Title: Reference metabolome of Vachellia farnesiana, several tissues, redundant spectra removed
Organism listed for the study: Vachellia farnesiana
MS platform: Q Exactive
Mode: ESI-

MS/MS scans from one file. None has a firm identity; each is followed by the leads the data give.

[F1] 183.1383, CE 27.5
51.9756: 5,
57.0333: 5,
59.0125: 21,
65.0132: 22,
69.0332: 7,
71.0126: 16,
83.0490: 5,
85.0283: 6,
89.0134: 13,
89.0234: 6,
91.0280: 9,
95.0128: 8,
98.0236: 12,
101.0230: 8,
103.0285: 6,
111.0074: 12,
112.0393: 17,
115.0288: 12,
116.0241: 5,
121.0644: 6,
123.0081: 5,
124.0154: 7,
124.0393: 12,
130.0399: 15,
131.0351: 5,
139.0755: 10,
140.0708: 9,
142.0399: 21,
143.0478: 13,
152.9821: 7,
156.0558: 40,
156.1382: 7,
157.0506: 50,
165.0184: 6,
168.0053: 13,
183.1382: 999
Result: No confident match or formula.

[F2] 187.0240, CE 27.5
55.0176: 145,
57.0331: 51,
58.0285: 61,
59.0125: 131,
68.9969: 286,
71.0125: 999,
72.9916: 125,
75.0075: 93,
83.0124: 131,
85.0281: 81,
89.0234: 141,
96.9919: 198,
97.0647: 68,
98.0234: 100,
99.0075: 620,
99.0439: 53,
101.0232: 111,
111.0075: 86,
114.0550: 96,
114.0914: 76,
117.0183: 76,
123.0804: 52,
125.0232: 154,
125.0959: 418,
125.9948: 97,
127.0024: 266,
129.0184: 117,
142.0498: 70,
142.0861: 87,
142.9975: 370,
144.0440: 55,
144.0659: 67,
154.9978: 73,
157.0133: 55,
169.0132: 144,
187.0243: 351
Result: Mass differences fit H2O to 169.0132, C2H4O2 to 127.0024, C3H2O3 to 101.0232.

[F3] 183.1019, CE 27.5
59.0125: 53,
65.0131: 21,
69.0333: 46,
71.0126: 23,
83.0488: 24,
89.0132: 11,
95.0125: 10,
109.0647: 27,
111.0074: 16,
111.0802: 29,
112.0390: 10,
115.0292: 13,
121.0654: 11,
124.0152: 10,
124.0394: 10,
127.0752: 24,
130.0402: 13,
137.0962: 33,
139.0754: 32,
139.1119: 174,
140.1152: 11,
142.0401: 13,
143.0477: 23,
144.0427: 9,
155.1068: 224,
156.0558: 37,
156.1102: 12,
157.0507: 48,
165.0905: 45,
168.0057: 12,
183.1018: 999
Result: Mass differences fit H2O to 165.0905, CO to 155.1068, CO2 to 139.1119, CH2O2 to 137.0962.

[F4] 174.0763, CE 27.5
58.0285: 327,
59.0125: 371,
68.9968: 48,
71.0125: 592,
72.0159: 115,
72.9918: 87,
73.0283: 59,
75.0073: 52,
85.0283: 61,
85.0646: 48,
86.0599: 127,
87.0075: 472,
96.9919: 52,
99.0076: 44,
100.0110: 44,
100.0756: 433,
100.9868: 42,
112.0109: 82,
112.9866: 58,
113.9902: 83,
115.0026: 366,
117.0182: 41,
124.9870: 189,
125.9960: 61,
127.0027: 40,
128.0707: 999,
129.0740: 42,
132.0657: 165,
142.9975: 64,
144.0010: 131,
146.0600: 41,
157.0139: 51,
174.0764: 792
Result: Mass differences fit C2H2O to 132.0657, CH2O2 to 128.0707, C3H9N to 115.0026, C2H2O3 to 100.0756.

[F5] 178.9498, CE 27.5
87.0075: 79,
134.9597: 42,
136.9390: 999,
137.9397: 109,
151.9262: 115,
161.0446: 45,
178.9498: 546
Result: Likely inorganic or metal-containing ion. Estimated probability 0.80.

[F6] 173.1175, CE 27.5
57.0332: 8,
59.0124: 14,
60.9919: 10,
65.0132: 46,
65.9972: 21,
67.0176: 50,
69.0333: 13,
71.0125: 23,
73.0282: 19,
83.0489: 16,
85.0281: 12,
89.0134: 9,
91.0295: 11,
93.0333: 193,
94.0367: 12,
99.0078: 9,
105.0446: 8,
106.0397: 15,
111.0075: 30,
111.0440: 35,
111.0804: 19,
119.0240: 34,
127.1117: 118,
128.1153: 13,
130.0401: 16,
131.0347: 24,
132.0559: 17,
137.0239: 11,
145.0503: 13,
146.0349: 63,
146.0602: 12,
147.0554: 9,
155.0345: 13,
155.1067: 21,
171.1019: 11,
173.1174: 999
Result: Mass differences fit H2O to 155.1067, CH2O2 to 127.1117.

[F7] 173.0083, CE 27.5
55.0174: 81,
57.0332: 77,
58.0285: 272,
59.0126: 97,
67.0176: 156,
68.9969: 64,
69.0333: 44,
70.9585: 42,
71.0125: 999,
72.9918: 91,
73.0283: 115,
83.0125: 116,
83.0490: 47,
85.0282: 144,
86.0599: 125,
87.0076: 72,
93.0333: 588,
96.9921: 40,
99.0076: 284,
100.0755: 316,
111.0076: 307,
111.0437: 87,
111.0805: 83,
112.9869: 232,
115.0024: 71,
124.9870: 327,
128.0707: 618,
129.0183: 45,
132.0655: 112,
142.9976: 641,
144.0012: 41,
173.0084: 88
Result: The ion is C6H5O6-.

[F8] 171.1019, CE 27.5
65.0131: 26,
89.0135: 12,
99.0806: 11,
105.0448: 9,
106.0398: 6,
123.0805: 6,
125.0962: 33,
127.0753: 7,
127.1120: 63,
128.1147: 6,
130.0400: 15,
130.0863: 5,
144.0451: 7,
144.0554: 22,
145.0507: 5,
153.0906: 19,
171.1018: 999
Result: Mass differences fit H2O to 153.0906, CO2 to 127.1120, CH2O2 to 125.0962.

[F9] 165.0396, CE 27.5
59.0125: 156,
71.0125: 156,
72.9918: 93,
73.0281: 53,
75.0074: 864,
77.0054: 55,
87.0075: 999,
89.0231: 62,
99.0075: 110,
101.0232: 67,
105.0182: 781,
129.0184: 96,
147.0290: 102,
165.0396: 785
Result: Mass differences fit H2O to 147.0290, C2H4O2 to 105.0182.

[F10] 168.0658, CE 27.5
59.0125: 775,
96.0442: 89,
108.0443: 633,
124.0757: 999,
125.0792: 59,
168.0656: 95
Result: Mass differences fit CO2 to 124.0757, C2H4O2 to 108.0443.

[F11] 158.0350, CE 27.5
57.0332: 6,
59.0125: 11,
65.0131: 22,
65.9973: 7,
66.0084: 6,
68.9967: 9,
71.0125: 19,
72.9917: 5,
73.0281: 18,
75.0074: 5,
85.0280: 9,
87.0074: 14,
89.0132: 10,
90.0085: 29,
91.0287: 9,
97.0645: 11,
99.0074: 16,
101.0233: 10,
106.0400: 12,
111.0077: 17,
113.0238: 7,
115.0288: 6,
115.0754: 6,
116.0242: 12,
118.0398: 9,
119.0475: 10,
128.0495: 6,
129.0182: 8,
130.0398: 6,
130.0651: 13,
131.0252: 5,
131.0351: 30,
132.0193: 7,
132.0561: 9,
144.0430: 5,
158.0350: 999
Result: Mass differences fit HCN to 131.0252, CO to 130.0398, C2H2O to 116.0242, HNCO to 115.0288.

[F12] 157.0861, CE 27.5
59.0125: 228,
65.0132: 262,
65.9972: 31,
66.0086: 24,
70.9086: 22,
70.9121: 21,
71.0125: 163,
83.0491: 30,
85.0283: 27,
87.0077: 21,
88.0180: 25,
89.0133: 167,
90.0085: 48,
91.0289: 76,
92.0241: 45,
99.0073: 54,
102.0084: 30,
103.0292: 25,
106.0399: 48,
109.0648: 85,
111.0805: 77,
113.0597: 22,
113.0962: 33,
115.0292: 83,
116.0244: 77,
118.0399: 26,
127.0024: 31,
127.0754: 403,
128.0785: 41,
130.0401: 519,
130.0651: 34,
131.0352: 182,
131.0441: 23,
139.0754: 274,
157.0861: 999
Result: Mass differences fit H2O to 139.0754, CH2O to 127.0754, CH2O2 to 111.0805.

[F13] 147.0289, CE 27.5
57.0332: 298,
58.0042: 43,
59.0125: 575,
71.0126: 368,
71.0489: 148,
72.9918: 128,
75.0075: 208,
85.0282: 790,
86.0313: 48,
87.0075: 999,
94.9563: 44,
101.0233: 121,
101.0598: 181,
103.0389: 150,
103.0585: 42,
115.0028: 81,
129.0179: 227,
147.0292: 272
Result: Mass differences fit H2O to 129.0179, CO2 to 103.0389, CH2O2 to 101.0233, C2H4O2 to 87.0075.

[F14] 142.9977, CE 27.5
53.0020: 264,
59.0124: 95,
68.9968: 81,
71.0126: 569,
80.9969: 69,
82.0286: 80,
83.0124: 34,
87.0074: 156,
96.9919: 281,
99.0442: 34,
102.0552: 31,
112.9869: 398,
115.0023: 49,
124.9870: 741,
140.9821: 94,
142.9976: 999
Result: Mass differences fit H2O to 124.9870, CH2O to 112.9869, CH2O2 to 96.9919, C2H2O3 to 68.9968.

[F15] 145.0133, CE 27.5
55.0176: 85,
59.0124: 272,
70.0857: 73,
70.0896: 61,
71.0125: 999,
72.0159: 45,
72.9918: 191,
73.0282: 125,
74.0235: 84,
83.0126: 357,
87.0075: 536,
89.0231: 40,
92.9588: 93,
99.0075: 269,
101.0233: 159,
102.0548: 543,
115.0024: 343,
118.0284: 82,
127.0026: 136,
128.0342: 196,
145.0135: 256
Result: Mass differences fit CH2O to 115.0024, CH2O2 to 99.0075, C2H2O3 to 71.0125, C3H2O3 to 59.0124.

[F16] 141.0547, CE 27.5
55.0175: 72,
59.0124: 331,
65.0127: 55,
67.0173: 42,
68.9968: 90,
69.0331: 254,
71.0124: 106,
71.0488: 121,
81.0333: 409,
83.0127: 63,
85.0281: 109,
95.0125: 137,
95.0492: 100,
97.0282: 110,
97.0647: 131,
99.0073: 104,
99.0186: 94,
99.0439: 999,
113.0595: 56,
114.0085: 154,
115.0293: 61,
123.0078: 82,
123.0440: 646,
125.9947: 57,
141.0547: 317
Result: Mass differences fit H2O to 123.0440, C2H2O to 99.0439, C2H6O to 95.0125, C2H4O2 to 81.0333.
